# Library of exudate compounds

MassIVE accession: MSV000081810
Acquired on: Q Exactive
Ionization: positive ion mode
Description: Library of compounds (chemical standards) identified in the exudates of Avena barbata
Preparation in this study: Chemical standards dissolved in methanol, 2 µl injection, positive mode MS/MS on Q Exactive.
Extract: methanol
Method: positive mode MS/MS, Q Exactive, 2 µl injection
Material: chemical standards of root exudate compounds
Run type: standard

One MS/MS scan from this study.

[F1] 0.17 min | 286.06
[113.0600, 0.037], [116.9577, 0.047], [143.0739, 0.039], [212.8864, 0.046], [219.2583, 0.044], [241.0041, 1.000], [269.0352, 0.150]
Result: No confident formula. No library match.
